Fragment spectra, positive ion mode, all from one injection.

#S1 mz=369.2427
S (> 25 %): m/z 79.0544 [C6H7+] 81.0691 [C6H9+] 91.0543 [C7H7+] 93.0700 [C7H9+] 95.0850 [C7H11+] 105.0701 [C8H9+] 119.0851 [C9H11+] 121.1005 [C9H13+] 131.0863 [C10H11+] 133.1010 [C10H13+] 139.0396 [C7H7O3+] 145.1020 [C11H13+] 175.1484 [C13H19+] 369.2422 [C24H33O3+ (precursor)]
M (5–25 %): m/z 107.0856 [C8H11+] 109.1005 [C8H13+] 111.0077 [C5H3O3+] 117.0697 [C9H9+] 135.1163 [C10H15+] 147.1167 [C11H15+] 159.1162 [C12H15+] 173.1320 [C13H17+]
Ion formula C24H33O3+; adduct and structure open. This scan alone may not settle the call. RT = 10.4 min

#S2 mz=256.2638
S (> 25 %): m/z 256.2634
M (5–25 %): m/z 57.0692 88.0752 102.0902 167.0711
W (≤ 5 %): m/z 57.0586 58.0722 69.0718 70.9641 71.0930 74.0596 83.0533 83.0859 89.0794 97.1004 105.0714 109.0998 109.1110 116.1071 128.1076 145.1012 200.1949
C16H34NO+; most likely C16H33NO as [M+H]+. No structure assigned. RT = 10.4 min

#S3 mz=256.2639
S (> 25 %): m/z 256.2635 [C16H34NO+ (precursor)]
M (5–25 %): m/z 88.0755 [C4H10NO+] 102.0904 [C5H12NO+]
W (≤ 5 %): m/z 45.9662 55.0538 [C4H7+] 57.0694 [C4H9+] 71.0859 [C5H11+] 89.0767 97.1023 105.0719 110.1019 111.1208 115.0708 116.1069 [C6H14NO+] 123.1181 131.0868 144.1390 [C8H18NO+] 157.0971 164.9875 167.0722 201.8612 254.0453
C16H34NO+; most likely C16H33NO as [M+H]+. No structure assigned. RT = 10.4 min.
Chance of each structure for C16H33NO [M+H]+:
Palmitamide, CCCCCCCCCCCCCCCC(N)=O 0.26
none of these 0.74

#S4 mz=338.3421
S (> 25 %): m/z 57.0694 [C4H9+] 69.0694 [C5H9+] 81.0697 [C6H9+] 83.0854 [C6H11+] 95.0859 [C7H11+] 97.1010 [C7H13+] 107.0868 109.1013 [C8H13+] 111.1177 [C8H15+] 114.0916 [C6H12NO+] 121.0999 125.0953 [C8H13O+] 212.2063 303.3069 321.3134 [C22H41O+ (NH3 lost)] 321.3228 338.3416 [C22H44NO+ (precursor)]
M (5–25 %): m/z 86.0593 [C4H8NO+] 97.0648 [C6H9O+] 125.1333 [C9H17+] 149.1307 163.1468
Probably FA 22:1 amide, C22H43NO, as [M+H]+. RT = 10.4 min

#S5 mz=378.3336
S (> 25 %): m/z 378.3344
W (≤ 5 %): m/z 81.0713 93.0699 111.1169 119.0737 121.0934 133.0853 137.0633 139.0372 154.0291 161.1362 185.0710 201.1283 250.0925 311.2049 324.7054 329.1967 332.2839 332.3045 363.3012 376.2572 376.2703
Ion formula C22H45NNaO2+; adduct and structure open. Another ion of the same compound would help confirm this. RT = 10.5 min

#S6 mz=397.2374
S (> 25 %): m/z 153.0179 [C7H5O4+]
M (5–25 %): m/z 79.0543 [C6H7+] 81.0706 [C6H9+] 91.0543 [C7H7+] 93.0702 [C7H9+] 95.0859 [C7H11+] 105.0698 [C8H9+] 107.0854 [C8H11+] 119.0852 [C9H11+] 121.1000 131.0843 131.0926 133.1009 [C10H13+] 135.1164 [C10H15+] 139.0384 [C7H7O3+] 147.1156 154.0208 165.0530 181.0496 [C9H9O4+] 187.1454 193.0828 271.2102
C25H33O4+; most likely C25H32O4 as [M+H]+. No structure assigned. RT = 10.5 min.
Chance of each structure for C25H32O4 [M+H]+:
CCC=CCC=CCC=CCC=CCC=CCCC(=O)c1c(O)cc(O)cc1O (in silico) 0.18
none of these 0.82

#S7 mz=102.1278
S (> 25 %): m/z 58.0651 [C3H8N+ (C3H8 lost)] 102.1273 [C6H16N+ (precursor)]
M (5–25 %): m/z 46.0668 59.0603 74.0964 [C4H12N+ (C2H4 lost)]
W (≤ 5 %): m/z 57.9346 59.0698 60.0466 68.9763 72.0791 75.1000 88.0234 97.0281 98.0064 100.0230
Tentatively Triethylamine, CCN(CC)CC (C6H15N, [M+H]+). This scan alone may not settle the call. RT = 10.6 min.
Chance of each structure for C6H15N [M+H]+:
Triethylamine, CCN(CC)CC 0.54
hexylamine, CCCCCCN 0.09
none of these 0.37

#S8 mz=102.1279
S (> 25 %): m/z 58.0648 [C3H8N+ (C3H8 lost)] 102.1273 [C6H16N+ (precursor)]
M (5–25 %): m/z 46.0643 [C2H8N+ (C4H8 lost)] 59.0602 72.0804 [C4H10N+ (C2H6 lost)] 74.0959 [C4H12N+ (C2H4 lost)] 74.1021
W (≤ 5 %): m/z 46.0746 56.9648 57.9934 58.0435 60.0432 72.9352 74.0703 98.0095
Tentatively Triethylamine, CCN(CC)CC (C6H15N, [M+H]+). Class: Organonitrogen compounds. This scan alone may not settle the call. RT = 10.6 min.
Chance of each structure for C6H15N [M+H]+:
Triethylamine, CCN(CC)CC 0.54
hexylamine, CCCCCCN 0.09
none of these 0.37

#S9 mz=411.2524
S (> 25 %): m/z 67.0540 [C5H7+] 91.0541 [C7H7+] 139.0388 [C7H7O3+] 153.0180 [C7H5O4+]
M (5–25 %): m/z 55.0540 [C4H7+] 79.0541 [C6H7+] 81.0697 [C6H9+] 93.0698 [C7H9+] 95.0856 [C7H11+] 105.0700 [C8H9+] 107.0858 [C8H11+] 109.1020 [C8H13+] 119.0856 [C9H11+] 121.1009 [C9H13+] 131.0854 [C10H11+] 133.1012 [C10H13+] 145.1012 [C11H13+] 147.1164 [C11H15+] 154.0214 161.1325 [C12H17+] 165.0539 [C9H9O3+] 181.0490 [C9H9O4+]
Tentatively CCC=CCC=CCC=CCC=CCC=CCCCC(=O)c1c(O)cc(O)cc1O or a related isomer (C26H34O4, [M+H]+). RT = 10.6 min.
Chance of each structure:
CCC=CCC=CCC=CCC=CCC=CCCCC(=O)c1c(O)cc(O)cc1O as [M+H]+ 0.31
CCCC(O)CC=CCC=CCC=CCC=CCCCC(=O)c1c(O)cc(O)cc1O as [M+H-H2O]+ 0.03
none of these 0.66

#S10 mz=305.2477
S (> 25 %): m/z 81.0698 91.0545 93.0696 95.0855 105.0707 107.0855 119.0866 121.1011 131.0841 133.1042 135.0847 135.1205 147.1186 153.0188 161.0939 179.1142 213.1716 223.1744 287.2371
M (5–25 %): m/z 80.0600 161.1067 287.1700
Ion formula C20H33O2+; adduct and structure open. RT = 10.6 min

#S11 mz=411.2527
S (> 25 %): m/z 67.0540 [C5H7+] 79.0541 [C6H7+] 81.0697 [C6H9+] 91.0541 [C7H7+] 93.0697 [C7H9+] 139.0387 [C7H7O3+] 153.0179 [C7H5O4+]
M (5–25 %): m/z 55.0539 [C4H7+] 95.0855 [C7H11+] 105.0699 [C8H9+] 107.0859 [C8H11+] 109.1016 [C8H13+] 119.0856 [C9H11+] 121.1012 [C9H13+] 131.0853 [C10H11+] 133.1010 [C10H13+] 147.1166 [C11H15+] 154.0214 161.1322 [C12H17+] 165.0544 [C9H9O3+] 181.0491 [C9H9O4+] 411.2543 [C26H35O4+ (precursor)]
Tentatively CCC=CCC=CCC=CCC=CCC=CCCCC(=O)c1c(O)cc(O)cc1O or a related isomer (C26H34O4, [M+H]+). RT = 10.6 min.
Chance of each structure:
CCC=CCC=CCC=CCC=CCC=CCCCC(=O)c1c(O)cc(O)cc1O as [M+H]+ 0.31
CCCC(O)CC=CCC=CCC=CCC=CCCCC(=O)c1c(O)cc(O)cc1O as [M+H-H2O]+ 0.03
none of these 0.66

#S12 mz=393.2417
S (> 25 %): m/z 139.0391 [C7H7O3+] 267.2096 [C20H27+] 393.2397 [C26H33O3+ (precursor)]
M (5–25 %): m/z 45.0341 [C2H5O+] 105.0696 [C8H9+] 131.0841 140.0424 143.0835 165.0524 185.1350 187.1474 [C14H19+] 189.1633 [C14H21+] 191.0702 [C11H11O3+] 195.1193 195.1288 196.1301 197.1382 201.1621 203.0674 203.1836 217.0837 241.1962 [C18H25+]
Ion formula probably C26H33O3+. RT = 10.6 min

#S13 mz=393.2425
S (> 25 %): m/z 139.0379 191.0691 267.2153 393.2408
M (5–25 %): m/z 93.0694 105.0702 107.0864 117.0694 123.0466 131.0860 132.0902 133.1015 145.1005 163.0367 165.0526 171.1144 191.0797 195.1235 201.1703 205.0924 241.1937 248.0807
Ion formula probably C26H33O3+. Another ion of the same compound would help confirm this. RT = 10.7 min

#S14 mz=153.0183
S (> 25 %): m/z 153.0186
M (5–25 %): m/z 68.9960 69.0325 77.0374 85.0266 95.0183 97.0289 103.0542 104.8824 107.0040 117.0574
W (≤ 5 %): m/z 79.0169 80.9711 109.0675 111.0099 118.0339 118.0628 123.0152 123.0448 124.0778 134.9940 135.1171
Ion formula probably C7H5O4+. RT = 10.7 min

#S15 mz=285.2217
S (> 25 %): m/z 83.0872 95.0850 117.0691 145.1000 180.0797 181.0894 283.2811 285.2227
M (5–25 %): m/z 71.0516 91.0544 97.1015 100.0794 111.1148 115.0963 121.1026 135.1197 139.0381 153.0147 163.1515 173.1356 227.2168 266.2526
Ion formula probably C20H29O+. This scan alone may not settle the call. Much of the strong signal is not assigned to this ion. RT = 10.7 min

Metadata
Sample origin: Dictyotales
MS platform: UHPLC-ESI-MS qTof
Preparation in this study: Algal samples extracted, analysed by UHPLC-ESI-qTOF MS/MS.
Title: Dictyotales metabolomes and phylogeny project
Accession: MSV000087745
